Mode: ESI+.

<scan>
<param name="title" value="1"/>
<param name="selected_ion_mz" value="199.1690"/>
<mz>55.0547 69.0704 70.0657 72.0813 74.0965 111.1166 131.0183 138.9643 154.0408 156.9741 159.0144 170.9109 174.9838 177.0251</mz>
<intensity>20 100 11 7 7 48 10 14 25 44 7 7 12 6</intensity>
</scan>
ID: Low-mass fragments fit 111.1166 C8H15+, 69.0704 C5H9+, 55.0547 C4H7+. tR 1.3 min. Energy setting: 40.

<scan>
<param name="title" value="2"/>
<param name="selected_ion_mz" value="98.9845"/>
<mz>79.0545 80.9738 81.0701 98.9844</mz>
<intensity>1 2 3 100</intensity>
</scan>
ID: Composition H4O4P+; not identified further. Possibly formed in the source. tR 1.3 min. Energy setting: 40.

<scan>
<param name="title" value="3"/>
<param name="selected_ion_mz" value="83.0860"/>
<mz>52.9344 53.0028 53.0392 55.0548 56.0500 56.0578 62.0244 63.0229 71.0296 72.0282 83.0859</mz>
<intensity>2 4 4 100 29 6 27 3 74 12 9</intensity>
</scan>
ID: Mass differences fit C2H4 to 55.0548. Low-mass fragments fit 55.0548 C4H7+. The spectrum may be mixed. tR 1.4 min. Energy setting: 40.

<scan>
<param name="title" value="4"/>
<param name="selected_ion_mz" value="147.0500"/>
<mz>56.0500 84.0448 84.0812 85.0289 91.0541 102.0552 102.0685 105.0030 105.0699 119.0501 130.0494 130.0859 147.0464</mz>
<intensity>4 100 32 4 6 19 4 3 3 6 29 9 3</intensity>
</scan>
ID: No annotation. The spectrum may be mixed. tR 1.3 min. Energy setting: 40.

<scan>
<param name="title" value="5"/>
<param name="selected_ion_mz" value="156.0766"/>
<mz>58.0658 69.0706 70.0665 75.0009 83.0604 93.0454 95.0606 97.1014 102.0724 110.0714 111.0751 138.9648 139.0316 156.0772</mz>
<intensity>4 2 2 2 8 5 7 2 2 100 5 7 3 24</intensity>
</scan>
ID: Likely histidine, NC(Cc1c[nH]cn1)C(=O)O (C6H9N3O2, [M+H]+). tR 1.3 min. Energy setting: 40.
Fragment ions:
58.0658 C3H8N+
83.0604 C4H7N2+
93.0454 C5H5N2+
95.0606 C5H7N2+
110.0714 C5H8N3+ histidine immonium
156.0772 precursor
Possible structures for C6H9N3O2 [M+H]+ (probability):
histidine, NC(Cc1c[nH]cn1)C(=O)O (0.89)
not listed (0.11)

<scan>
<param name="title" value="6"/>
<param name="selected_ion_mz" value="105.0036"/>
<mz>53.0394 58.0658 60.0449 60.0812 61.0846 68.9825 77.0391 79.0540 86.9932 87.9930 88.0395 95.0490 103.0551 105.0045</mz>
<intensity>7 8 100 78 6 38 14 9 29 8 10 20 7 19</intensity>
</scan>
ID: Mass differences fit H2O to 86.9932, 2 H2O to 68.9825. tR 1.3 min. Energy setting: 40.

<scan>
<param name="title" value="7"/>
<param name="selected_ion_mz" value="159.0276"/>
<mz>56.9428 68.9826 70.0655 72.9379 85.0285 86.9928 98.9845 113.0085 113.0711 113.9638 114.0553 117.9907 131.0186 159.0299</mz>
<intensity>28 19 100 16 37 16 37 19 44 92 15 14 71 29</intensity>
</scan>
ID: Composition C5H4N4NaO+; not identified further. Possibly formed in the source. Much of the strong signal is not assigned to this ion. The spectrum may be mixed. tR 1.4 min. Energy setting: 40.

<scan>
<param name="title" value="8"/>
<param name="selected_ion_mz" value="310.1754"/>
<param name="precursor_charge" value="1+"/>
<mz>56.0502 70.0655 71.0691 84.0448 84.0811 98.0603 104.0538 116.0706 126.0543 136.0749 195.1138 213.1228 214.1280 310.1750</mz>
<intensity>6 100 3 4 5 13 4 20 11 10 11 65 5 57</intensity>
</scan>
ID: [M+H]+ of C15H23N3O4; probably Pro-Pro-Pro, O=C(O)C1CCCN1C(=O)C1CCCN1C(=O)C1CCCN1 or a near isomer. tR 1.3 min. Energy setting: 40.
Fragment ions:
56.0502 C3H6N+
70.0655 C4H8N+
84.0811 C5H10N+
98.0603 C5H8NO+
116.0706 C5H10NO2+
126.0543 C6H8NO2+
136.0749 C8H10NO+
195.1138 C10H15N2O2+
213.1228 C10H17N2O3+
310.1750 precursor
Possible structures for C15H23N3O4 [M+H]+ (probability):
Pro-Pro-Pro, O=C(O)C1CCCN1C(=O)C1CCCN1C(=O)C1CCCN1 (0.78)
not listed (0.22)

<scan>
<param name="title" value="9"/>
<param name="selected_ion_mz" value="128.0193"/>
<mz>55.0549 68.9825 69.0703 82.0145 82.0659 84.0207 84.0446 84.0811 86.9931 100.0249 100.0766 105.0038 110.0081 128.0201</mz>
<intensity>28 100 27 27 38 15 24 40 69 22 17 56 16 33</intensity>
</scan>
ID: Probably not a sample metabolite as such: magnesium adduct ion, MgC3H6NO3+. tR 1.3 min. Energy setting: 40.

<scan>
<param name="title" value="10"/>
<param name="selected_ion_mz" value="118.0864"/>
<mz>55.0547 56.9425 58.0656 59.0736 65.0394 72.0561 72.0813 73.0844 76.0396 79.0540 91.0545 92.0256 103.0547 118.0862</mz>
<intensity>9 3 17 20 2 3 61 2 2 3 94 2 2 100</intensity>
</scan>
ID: Composition C5H12NO2+; not identified further. tR 1.4 min. Energy setting: 40.
Fragment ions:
55.0547 C4H7+
58.0656 C3H8N+
72.0813 C4H10N+
118.0862 precursor

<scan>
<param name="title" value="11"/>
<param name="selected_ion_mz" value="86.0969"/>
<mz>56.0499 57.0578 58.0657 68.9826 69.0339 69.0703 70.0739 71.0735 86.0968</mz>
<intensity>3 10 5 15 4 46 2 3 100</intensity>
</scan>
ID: Mass differences fit NH3 to 69.0703. Low-mass fragments fit 69.0703 C5H9+, 58.0657 C3H8N+, 56.0499 C3H6N+. tR 1.3 min. Energy setting: 40.

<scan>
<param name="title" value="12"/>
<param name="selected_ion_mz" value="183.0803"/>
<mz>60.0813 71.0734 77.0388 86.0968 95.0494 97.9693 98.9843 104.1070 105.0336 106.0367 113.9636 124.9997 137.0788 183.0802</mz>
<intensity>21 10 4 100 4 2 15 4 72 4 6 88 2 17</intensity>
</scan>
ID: Mass differences fit C6H6 to 105.0336. Low-mass fragments fit 86.0968 C5H12N+, 60.0813 C3H10N+. Often a marker: 86.0968 (leucine or isoleucine immonium); isomers are possible. tR 1.3 min. Energy setting: 40.

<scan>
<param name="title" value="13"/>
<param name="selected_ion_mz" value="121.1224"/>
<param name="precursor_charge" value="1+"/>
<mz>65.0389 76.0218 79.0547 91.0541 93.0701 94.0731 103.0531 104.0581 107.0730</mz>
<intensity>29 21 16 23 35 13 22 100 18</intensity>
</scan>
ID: No confident match or formula. tR 1.3 min. Energy setting: 40.

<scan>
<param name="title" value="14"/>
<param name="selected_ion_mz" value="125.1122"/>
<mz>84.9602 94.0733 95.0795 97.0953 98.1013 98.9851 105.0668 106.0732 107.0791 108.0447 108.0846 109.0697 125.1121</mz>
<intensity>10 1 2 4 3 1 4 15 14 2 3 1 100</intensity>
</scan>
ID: Mass differences fit HCN to 98.1013. tR 1.3 min. Energy setting: 40.

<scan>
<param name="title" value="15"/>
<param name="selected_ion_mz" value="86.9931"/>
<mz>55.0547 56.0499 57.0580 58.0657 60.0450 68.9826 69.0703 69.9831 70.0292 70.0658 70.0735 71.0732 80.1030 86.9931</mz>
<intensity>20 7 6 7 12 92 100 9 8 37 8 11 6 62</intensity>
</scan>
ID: Mass differences fit H2O to 68.9826. The spectrum may be mixed. tR 1.3 min. Energy setting: 40.

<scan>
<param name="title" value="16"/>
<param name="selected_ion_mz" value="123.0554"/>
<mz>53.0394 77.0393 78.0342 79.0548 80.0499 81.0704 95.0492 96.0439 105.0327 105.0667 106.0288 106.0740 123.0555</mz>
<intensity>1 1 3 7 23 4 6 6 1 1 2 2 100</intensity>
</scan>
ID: [M+H]+ of C6H6N2O; best candidate, uncertain: Nicotinamide, NC(=O)c1cccnc1. tR 1.3 min. Energy setting: 40.
Fragment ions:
53.0394 C4H5+
78.0342 C5H4N+
80.0499 C5H6N+
96.0439 C5H6NO+
106.0288 C6H4NO+
123.0555 precursor
Possible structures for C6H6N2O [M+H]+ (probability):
Nicotinamide, NC(=O)c1cccnc1 (0.63)
not listed (0.37)

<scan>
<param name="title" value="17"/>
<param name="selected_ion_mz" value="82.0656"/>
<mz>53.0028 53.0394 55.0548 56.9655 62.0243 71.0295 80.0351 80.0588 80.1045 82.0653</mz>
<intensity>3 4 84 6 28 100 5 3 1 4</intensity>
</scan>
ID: Mass differences fit HCN to 55.0548. Low-mass fragments fit 55.0548 C4H7+. tR 1.3 min. Energy setting: 40.

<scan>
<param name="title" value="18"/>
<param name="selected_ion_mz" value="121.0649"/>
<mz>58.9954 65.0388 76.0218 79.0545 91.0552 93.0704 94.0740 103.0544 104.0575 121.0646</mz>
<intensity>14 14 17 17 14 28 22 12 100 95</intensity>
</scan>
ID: Composition C8H9O+; not identified further. The spectrum may be mixed. tR 1.4 min. Energy setting: 40.

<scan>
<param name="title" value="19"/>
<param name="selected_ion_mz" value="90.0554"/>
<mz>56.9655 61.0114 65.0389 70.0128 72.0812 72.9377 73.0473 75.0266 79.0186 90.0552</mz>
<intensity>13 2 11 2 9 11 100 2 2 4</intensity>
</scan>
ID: Reads as siloxane background ion. tR 1.3 min. Energy setting: 40.

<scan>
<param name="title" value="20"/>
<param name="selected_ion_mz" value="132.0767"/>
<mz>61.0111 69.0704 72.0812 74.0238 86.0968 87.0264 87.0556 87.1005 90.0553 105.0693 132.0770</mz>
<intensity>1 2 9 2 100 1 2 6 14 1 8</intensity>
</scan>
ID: Composition C4H10N3O2+; not identified further. Much of the strong signal is not assigned to this ion. The spectrum may be mixed. tR 1.3 min. Energy setting: 40.

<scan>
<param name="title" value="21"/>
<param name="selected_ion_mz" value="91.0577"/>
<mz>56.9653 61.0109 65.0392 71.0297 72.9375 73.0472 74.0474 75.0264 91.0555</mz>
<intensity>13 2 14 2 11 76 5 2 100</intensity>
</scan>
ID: Reads as siloxane background ion. tR 1.3 min. Energy setting: 40.

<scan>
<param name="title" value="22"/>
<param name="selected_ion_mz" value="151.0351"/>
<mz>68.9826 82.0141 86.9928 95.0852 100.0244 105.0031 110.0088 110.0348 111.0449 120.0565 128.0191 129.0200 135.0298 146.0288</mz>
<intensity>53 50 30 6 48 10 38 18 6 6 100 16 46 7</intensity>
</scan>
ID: Probably not a sample metabolite as such: magnesium adduct ion, MgC5H7N2O2+. tR 1.3 min. Energy setting: 40.

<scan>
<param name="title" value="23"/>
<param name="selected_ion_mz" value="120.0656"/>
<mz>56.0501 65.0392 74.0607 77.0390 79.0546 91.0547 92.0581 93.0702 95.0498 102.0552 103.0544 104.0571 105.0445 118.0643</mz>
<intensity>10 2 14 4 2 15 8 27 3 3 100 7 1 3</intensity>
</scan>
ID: Composition C4H10NO3+; not identified further. The spectrum may be mixed. tR 1.3 min. Energy setting: 40.

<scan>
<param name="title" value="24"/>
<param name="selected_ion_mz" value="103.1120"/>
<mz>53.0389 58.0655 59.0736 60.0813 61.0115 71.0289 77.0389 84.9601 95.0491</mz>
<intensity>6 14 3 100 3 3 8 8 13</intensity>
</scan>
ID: Ion formula probably C6H15O+. This ion alone may not settle the call. Much of the strong signal is not assigned to this ion. tR 1.3 min. Energy setting: 40.

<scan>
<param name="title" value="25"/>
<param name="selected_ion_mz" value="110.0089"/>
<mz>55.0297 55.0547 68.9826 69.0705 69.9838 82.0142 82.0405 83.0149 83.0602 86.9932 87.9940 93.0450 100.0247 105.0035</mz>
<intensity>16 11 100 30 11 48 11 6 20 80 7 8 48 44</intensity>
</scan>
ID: Probably not a sample metabolite as such: magnesium adduct ion, MgC3H4NO2+. The spectrum may be mixed. tR 1.3 min. Energy setting: 40.

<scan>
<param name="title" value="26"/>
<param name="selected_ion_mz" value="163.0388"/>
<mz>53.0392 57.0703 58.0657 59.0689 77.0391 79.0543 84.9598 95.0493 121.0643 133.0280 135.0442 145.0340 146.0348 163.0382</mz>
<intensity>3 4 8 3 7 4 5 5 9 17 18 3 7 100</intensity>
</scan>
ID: Likely formula C9H6O3 ([M+H]+, ion C9H7O3+). The spectrum may be mixed. tR 1.3 min. Energy setting: 40.
Fragment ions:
77.0391 C6H5+
79.0543 C6H7+
133.0280 C8H5O2+
135.0442 C8H7O2+
163.0382 precursor
Possible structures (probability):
4-Methylphthalic anhydride, Cc1ccc2c(c1)C(=O)OC2=O as [M+H]+ (0.08)
3-Methylphthalic anhydride, Cc1cccc2c1C(=O)OC2=O as [M+H]+ (0.05)
3-hydroxy-4-methoxy-3H-2-benzofuran-1-one, COc1cccc2c1C(O)OC2=O as [M+H-H2O]+ (0.05)
not listed (0.82)

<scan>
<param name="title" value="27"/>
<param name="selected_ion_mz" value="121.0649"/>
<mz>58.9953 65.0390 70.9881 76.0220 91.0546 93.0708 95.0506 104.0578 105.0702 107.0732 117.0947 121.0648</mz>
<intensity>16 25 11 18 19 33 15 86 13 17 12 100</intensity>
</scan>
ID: Composition C8H9O+; not identified further. A better scan would help confirm this. The spectrum may be mixed. tR 1.3 min. Energy setting: 40.

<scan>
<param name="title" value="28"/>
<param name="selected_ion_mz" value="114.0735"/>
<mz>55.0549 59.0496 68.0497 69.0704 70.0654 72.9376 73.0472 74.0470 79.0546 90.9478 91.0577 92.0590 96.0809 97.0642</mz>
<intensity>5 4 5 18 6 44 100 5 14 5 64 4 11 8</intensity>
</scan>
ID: No confident match or formula. tR 1.3 min. Energy setting: 40.

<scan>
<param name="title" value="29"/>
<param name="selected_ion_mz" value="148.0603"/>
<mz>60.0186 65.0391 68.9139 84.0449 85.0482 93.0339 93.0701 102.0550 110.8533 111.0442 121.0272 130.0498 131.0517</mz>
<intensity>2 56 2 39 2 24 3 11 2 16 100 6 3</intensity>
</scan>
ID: Composition C5H10NO4+; not identified further. Much of the strong signal is not assigned to this ion. tR 1.3 min. Energy setting: 40.

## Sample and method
Organism: Homo sapiens
Instrument: Thermo Orbitrap Exploris 120
This injection: material: whole blood; method: positive ion mode, C18; chromatography: Reversed phase; ACQUITY UPLC BEH C18 (100 x 2.1mm,1.7um)
Project: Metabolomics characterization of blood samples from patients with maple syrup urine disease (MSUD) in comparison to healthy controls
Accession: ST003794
